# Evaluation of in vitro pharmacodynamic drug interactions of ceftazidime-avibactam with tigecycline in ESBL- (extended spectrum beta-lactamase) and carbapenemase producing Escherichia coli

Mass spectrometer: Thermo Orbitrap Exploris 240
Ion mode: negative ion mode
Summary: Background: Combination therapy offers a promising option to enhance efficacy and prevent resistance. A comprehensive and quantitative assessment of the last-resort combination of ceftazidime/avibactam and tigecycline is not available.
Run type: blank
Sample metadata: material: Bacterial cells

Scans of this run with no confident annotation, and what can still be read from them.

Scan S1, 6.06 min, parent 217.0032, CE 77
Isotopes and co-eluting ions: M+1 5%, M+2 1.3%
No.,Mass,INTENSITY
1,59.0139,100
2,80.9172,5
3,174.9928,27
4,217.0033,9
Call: Mass differences fit C2H2O to 174.9928. Tentative formulas, best first: C4H11O6P2-, score 0.71; C5H5N4O4S-, score 0.27. If right, neutral C4H12O6P2, [M-H]-. Assuming C4H11O6P2-: fragments: 174.9928 C2H9O5P2-, 59.0139 C2H3O2-.

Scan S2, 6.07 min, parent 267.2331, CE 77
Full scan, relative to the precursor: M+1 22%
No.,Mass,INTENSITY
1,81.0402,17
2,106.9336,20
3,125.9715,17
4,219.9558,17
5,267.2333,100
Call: Tentative composition C17H31O2-. This scan alone may not settle the call.

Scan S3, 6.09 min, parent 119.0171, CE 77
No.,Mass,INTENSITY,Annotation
1,60.9754,14,CHOS- loss of C3H6O
2,65.9996,10,
3,76.9703,72,CHO2S- loss of C3H6
4,101.0068,12,C4H5OS- loss of H2O
5,119.0171,100,C4H7O2S- (precursor)
Call: Tentative composition C4H7O2S-. The spectrum may be mixed.

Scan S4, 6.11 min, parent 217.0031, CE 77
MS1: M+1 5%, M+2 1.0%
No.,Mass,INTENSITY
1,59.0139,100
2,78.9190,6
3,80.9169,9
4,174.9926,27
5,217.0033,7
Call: Mass differences fit C2H2O to 174.9926. Tentative formulas, best first: C4H11O6P2-, score 0.68; C5H5N4O4S-, score 0.23. If right, neutral C4H12O6P2, [M-H]-. Assuming C4H11O6P2-: peaks explained: 174.9926 C2H9O5P2-, 59.0139 C2H3O2-.

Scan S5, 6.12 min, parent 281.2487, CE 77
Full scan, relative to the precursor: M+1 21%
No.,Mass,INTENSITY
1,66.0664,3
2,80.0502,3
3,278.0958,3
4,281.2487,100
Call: Tentative composition C18H33O2-. This scan alone may not settle the call.

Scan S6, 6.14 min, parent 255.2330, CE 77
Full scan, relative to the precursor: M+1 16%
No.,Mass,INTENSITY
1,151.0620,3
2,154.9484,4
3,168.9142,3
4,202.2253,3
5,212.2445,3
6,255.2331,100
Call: The ion is C16H31O2-. This scan alone may not settle the call.

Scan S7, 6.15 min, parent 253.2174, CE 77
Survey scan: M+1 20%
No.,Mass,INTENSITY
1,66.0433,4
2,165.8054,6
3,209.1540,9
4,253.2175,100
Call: Ion C16H29O2-, likely [M-H]- of C16H30O2; structure open.

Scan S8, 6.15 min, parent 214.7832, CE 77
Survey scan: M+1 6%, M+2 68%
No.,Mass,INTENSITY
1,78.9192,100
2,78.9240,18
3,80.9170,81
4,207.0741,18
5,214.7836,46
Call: Likely inorganic or metal-containing ion.

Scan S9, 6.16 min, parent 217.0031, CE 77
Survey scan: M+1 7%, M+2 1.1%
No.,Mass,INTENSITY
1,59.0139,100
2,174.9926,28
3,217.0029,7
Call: Mass differences fit C2H2O to 174.9926. Tentative formulas, best first: C4H11O6P2-, score 0.49; C5H5N4O4S-, score 0.09.

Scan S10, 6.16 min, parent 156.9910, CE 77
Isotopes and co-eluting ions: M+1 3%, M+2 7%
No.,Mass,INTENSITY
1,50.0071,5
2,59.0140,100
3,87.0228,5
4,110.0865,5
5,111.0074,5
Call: Mass differences fit H3PO4 to 59.0140.

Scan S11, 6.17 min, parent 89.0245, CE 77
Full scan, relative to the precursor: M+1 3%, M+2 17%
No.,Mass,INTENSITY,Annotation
1,43.0190,61,C2H3O- loss of CH2O2
2,46.9606,17,
3,47.0169,13,
4,47.9641,12,
5,89.0245,100,C3H5O3- (precursor)
Call: Tentative composition C3H5O3-.

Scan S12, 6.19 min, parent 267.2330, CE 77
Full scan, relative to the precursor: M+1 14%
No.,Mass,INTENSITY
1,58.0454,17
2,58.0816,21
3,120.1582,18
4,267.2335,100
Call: The ion is C17H31O2-. This scan alone may not settle the call.

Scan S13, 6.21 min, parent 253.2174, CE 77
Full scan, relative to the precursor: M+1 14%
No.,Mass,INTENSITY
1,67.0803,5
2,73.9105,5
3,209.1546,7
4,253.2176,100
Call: Ion C16H29O2-, likely [M-H]- of C16H30O2; structure open.

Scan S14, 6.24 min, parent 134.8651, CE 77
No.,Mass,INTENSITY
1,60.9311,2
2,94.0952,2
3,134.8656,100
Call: Likely inorganic or metal-containing ion. This scan alone may not settle the call.

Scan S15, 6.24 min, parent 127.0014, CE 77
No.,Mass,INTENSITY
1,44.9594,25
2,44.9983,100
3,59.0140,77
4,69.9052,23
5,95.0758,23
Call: Probably not a sample metabolite as such: salt cluster ion, C3H4O4Na-.

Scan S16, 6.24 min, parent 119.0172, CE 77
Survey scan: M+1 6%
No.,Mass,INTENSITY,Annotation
1,42.0128,9,
2,76.9700,59,CHO2S- loss of C3H6
3,111.8435,10,
4,112.9703,9,
5,119.0171,100,C4H7O2S- (precursor)
Call: Tentative composition C4H7O2S-.
Structure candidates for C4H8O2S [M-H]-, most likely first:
  3-(Methylthio)propionic acid, CSCCC(=O)O (0.25)
  not listed (0.75)

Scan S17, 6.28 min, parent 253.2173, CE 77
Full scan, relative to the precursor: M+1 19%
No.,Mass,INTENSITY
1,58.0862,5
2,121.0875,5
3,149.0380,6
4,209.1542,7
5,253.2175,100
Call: Ion C16H29O2-, likely [M-H]- of C16H30O2; structure open.

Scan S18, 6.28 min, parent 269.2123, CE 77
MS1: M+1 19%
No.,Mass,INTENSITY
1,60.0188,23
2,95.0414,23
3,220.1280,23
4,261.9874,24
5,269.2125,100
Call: Tentative composition C16H29O3-. This scan alone may not settle the call.

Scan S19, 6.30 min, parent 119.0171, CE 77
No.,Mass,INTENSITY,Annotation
1,60.9754,10,CHOS- loss of C3H6O
2,62.0016,10,
3,69.9149,8,
4,76.9700,61,CHO2S- loss of C3H6
5,119.0172,100,C4H7O2S- (precursor)
Call: Ion C4H7O2S-, likely [M-H]- of C4H8O2S; structure open.
